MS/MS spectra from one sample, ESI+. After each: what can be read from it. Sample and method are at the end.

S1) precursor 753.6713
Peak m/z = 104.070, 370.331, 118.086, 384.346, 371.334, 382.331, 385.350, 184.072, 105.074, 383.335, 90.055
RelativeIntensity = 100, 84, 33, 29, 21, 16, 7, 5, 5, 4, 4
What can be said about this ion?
Fragments with one fitting formula: 118.086 C5H12NO2+, 104.070 C4H10NO2+. Formula candidates: C45H89N2O6+ (77% of fragment height). RT 16.7 min.

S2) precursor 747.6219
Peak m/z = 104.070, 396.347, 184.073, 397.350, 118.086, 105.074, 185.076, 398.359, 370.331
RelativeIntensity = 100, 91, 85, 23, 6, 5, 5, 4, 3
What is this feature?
Fragments with one fitting formula: 118.086 C5H12NO2+, 104.070 C4H10NO2+. RT 16.8 min.

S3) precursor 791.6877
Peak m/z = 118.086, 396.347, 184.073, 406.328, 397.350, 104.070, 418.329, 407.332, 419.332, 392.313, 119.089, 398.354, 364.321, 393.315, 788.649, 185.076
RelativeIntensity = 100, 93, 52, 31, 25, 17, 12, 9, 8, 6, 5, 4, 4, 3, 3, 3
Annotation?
Possibly a dimer of the ion at 396.347. Fragments with one fitting formula: 118.086 C5H12NO2+, 104.070 C4H10NO2+. RT 16.9 min.

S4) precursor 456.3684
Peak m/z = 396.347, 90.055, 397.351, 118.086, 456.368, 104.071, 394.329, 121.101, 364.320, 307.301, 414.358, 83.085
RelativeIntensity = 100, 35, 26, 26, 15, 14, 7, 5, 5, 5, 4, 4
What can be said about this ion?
Best ion formula, uncertain: C26H50NO5+. Class: Carboxylic acids and derivatives. A better scan would help confirm this. RT 16.6 min.
Fragment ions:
  83.085 C6H11+
  90.055 C3H8NO2+
  104.071 C4H10NO2+
  118.086 C5H12NO2+
  121.101 C9H13+
  364.320 C23H42NO2+ (C3H8O3 lost)
  394.329 C24H44NO3+ (C2H6O2 lost)
  396.347 C24H46NO3+ (C2H4O2 lost)
  414.358 C24H48NO4+ (C2H2O lost)
  456.368 C26H50NO5+ (precursor)

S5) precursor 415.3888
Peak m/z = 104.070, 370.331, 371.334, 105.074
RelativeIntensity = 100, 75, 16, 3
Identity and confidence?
Neutral losses: C2H7N to 370.331. Formula candidates: C24H51N2O3+ (74% of fragment height). The first would be C24H50N2O3 as [M+H]+. Assuming C24H51N2O3+: assigned ions: 370.331 C22H44NO3+, 104.070 C4H10NO2+. RT 16.7 min.

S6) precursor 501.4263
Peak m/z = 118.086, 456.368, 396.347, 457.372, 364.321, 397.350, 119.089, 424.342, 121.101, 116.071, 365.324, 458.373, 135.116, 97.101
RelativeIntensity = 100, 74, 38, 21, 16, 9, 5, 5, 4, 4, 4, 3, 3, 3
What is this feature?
Neutral losses: C2H7N to 456.368. Fragments with one fitting formula: 118.086 C5H12NO2+. Formula candidates: C28H57N2O5+ (77% of fragment height). RT 16.8 min.

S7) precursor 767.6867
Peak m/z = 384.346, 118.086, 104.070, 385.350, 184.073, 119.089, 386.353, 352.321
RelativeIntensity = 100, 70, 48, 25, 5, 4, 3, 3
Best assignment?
Best ion formula, uncertain: C46H91N2O6+. RT 17.0 min.
Fragment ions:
  104.070 C4H10NO2+
  118.086 C5H12NO2+
  384.346 C23H46NO3+

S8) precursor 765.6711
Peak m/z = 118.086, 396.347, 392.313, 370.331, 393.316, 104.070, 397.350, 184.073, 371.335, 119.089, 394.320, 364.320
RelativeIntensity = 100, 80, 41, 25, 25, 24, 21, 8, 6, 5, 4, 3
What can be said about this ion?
Fragments with one fitting formula: 118.086 C5H12NO2+, 104.070 C4H10NO2+. RT 16.7 min.

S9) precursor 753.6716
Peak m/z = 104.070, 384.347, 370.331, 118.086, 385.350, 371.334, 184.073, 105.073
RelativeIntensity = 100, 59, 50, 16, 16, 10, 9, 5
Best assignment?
Fragments with one fitting formula: 118.086 C5H12NO2+, 104.070 C4H10NO2+. RT 17.0 min.

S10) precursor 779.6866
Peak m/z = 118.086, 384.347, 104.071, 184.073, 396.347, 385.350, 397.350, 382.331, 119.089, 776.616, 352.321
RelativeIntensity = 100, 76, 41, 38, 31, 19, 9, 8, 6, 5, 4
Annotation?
Fragments with one fitting formula: 118.086 C5H12NO2+, 104.071 C4H10NO2+. RT 16.8 min.

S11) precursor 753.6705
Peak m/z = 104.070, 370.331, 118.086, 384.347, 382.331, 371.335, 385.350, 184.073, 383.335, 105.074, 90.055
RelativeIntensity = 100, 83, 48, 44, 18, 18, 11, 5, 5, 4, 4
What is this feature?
Fragments with one fitting formula: 118.086 C5H12NO2+, 104.070 C4H10NO2+. RT 16.7 min.

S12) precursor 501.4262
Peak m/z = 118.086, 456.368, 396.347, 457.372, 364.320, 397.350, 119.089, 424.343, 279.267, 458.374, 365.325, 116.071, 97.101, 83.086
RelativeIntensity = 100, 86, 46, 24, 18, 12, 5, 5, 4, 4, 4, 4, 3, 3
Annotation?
Neutral losses: C2H7N to 456.368. Fragments with one fitting formula: 118.086 C5H12NO2+. Formula candidates: C28H57N2O5+ (68% of fragment height). RT 16.9 min.

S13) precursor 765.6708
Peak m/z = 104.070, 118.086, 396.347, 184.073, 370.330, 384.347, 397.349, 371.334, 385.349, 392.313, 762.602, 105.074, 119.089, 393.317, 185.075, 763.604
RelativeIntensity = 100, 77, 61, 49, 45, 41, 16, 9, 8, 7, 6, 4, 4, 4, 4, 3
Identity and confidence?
Fragments with one fitting formula: 118.086 C5H12NO2+, 104.070 C4H10NO2+. RT 16.8 min.

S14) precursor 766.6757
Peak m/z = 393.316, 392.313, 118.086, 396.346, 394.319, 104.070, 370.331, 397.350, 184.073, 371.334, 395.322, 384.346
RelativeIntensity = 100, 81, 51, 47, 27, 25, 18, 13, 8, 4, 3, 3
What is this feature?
Fragments with one fitting formula: 118.086 C5H12NO2+, 104.070 C4H10NO2+. RT 16.7 min.

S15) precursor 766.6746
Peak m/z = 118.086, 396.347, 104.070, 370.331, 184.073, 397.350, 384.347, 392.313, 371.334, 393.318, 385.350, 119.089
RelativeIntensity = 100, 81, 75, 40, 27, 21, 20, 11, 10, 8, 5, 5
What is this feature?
Fragments with one fitting formula: 118.086 C5H12NO2+, 104.070 C4H10NO2+. RT 16.8 min.

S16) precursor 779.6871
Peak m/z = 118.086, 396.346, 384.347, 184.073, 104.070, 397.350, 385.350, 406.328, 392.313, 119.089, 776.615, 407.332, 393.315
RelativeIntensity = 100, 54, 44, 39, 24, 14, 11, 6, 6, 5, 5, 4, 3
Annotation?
Fragments with one fitting formula: 118.086 C5H12NO2+, 104.070 C4H10NO2+. RT 17.0 min.

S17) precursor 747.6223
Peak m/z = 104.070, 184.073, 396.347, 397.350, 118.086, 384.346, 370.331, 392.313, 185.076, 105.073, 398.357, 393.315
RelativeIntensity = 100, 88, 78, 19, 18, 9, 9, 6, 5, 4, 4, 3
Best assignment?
Fragments with one fitting formula: 118.086 C5H12NO2+, 104.070 C4H10NO2+. RT 16.8 min.

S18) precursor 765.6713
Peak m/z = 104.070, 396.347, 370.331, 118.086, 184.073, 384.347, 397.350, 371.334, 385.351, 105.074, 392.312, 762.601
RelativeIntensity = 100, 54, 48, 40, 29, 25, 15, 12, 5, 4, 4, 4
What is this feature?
Fragments with one fitting formula: 118.086 C5H12NO2+, 104.070 C4H10NO2+. RT 16.8 min.

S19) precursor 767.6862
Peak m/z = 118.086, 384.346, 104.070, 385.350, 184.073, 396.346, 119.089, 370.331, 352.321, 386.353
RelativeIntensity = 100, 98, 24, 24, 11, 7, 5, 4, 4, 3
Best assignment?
Best ion formula, uncertain: C46H91N2O6+. RT 17.0 min.
Fragment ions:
  104.070 C4H10NO2+
  118.086 C5H12NO2+
  184.073 C9H12O4+•
  370.331 C22H44NO3+
  384.346 C23H46NO3+
  396.346 C24H46NO3+

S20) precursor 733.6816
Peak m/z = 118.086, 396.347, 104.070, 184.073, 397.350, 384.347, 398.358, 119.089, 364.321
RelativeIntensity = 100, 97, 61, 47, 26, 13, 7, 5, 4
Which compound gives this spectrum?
Fragments with one fitting formula: 118.086 C5H12NO2+, 104.070 C4H10NO2+. Formula candidates: C46H89N2O4+ (71% of fragment height). RT 16.9 min.

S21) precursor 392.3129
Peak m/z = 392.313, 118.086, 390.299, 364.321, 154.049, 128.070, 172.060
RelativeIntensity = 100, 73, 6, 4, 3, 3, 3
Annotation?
Best ion formula, uncertain: C22H43NNaO3+. Another ion of the same compound would help confirm this. RT 16.7 min.
Fragment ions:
  118.086 C5H12NO2+
  392.313 C22H43NNaO3+ (precursor)

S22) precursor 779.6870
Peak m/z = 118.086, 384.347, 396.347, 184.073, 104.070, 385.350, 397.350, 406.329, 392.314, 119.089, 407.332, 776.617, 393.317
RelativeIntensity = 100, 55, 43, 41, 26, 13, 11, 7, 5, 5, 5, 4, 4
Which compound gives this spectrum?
Fragments with one fitting formula: 118.086 C5H12NO2+, 104.070 C4H10NO2+. RT 17.0 min.

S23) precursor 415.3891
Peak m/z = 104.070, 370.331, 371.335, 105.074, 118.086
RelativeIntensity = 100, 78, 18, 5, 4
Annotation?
Neutral losses: C2H7N to 370.331. Fragments with one fitting formula: 104.070 C4H10NO2+. Formula candidates: C24H51N2O3+ (72% of fragment height). RT 16.7 min.

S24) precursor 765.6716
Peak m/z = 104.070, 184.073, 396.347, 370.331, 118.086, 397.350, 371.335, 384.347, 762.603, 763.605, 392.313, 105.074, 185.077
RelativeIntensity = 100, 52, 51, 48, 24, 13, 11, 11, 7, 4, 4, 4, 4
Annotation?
Fragments with one fitting formula: 118.086 C5H12NO2+, 104.070 C4H10NO2+. RT 16.9 min.

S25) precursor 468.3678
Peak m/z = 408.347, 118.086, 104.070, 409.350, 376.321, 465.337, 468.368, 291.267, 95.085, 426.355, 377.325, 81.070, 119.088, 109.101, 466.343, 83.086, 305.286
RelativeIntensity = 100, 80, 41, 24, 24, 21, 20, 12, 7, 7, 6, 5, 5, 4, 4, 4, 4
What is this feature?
Best ion formula, uncertain: C27H50NO5+. RT 16.7 min.
Fragment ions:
  81.070 C6H9+
  83.086 C6H11+
  95.085 C7H11+
  104.070 C4H10NO2+
  109.101 C8H13+
  118.086 C5H12NO2+
  291.267 C20H35O+
  376.321 C24H42NO2+ (C3H8O3 lost)
  408.347 C25H46NO3+ (C2H4O2 lost)
  426.355 C25H48NO4+ (C2H2O lost)
  468.368 C27H50NO5+ (precursor)

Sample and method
Sample origin: Melophlus (sponge)
Study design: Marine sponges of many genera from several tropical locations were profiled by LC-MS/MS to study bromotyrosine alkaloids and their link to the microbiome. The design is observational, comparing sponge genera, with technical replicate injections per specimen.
Extract: dichloromethane-methanol (1:1)
Method: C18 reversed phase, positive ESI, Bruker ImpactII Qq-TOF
Setting: Guam
Material: frozen sponge tissue
Study: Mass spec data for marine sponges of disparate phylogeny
